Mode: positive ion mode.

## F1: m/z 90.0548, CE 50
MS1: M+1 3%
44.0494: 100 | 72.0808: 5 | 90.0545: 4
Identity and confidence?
[M+H]+ of C3H7NO2; best candidate, uncertain: Alanine, CC(N)C(=O)O. Confidence 0.51. Elutes at 16.2 min.
Possible structures for C3H7NO2 [M+H]+ (probability): Alanine, CC(N)C(=O)O, p=0.51 | Sarcosine, CNCC(=O)O, p=0.13 | not listed, p=0.36

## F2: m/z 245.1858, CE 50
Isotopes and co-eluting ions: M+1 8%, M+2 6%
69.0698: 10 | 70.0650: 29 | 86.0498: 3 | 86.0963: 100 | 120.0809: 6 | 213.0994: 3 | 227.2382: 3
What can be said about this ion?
Assigned ions: 86.0963 C5H12N+, 70.0650 C4H8N+. Tentatively H-Leu-Ile-OH, CCC(C)C(NC(=O)C(N)CC(C)C)C(=O)O or a related isomer (C12H24N2O3, [M+H]+). Class: Carboxylic acids and derivatives. Confidence 0.57. Elutes at 16.2 min.

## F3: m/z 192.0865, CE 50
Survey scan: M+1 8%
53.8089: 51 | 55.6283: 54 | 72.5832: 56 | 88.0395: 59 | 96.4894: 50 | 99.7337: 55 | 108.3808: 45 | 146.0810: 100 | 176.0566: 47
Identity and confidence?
Ion C7H14NO5+, likely [M+H]+ of C7H13NO5; structure open. Much of the strong signal is not assigned to this ion. Elutes at 16.2 min.

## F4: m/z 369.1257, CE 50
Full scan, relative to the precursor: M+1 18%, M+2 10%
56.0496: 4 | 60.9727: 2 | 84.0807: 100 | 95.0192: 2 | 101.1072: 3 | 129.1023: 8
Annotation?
Fragments: 129.1023 C6H13N2O+, 84.0807 C5H10N+, 56.0496 C3H6N+. Ion C12H25N4O5S2+, likely [M+H]+ of C12H24N4O5S2; structure open. Confidence 0.85. Elutes at 16.3 min.
Possible structures for C12H24N4O5S2 [M+H]+ (probability): NCCCCC(N)C(=O)NC(CSSCC(N)C(=O)O)C(=O)O (in silico), p=0.14 | not listed, p=0.86

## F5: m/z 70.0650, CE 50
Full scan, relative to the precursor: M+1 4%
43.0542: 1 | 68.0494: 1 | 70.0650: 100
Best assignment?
The ion is C4H8N+. Possibly formed in the source. Confidence 0.99. Elutes at 16.3 min.

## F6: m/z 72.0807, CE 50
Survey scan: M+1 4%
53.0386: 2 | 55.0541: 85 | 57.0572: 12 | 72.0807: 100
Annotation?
The ion is C4H10N+. Possibly formed in the source. Confidence 1.00. Elutes at 16.3 min.

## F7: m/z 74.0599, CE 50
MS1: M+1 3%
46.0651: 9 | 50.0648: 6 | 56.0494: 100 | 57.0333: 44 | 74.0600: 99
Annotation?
Fragment formulas: 57.0333 C3H5O+, 56.0494 C3H6N+, 46.0651 C2H8N+. Ion C3H8NO+, likely [M+H]+ of C3H7NO; structure open. Confidence 0.89. Elutes at 16.3 min.
Possible structures for C3H7NO [M+H]+ (probability): Aminoacetone, CC(=O)CN, p=0.39 | Propanamide, CCC(N)=O, p=0.09 | 2-aminoprop-2-en-1-ol, C=C(N)CO, p=0.03 | not listed, p=0.49

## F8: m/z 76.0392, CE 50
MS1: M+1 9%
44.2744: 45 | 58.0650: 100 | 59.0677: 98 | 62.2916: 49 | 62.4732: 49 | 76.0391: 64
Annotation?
Best ion formula, uncertain: C2H6NO2+. Much of the strong signal is not assigned to this ion. Elutes at 16.3 min.

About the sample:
Organism or sample type: Escherichia coli
MS platform: Thermo Orbitrap Exploris 240
Dose: 4x MIC
Material: culture supernatant
Strain: clinical isolate
Time: 2 h
Dataset: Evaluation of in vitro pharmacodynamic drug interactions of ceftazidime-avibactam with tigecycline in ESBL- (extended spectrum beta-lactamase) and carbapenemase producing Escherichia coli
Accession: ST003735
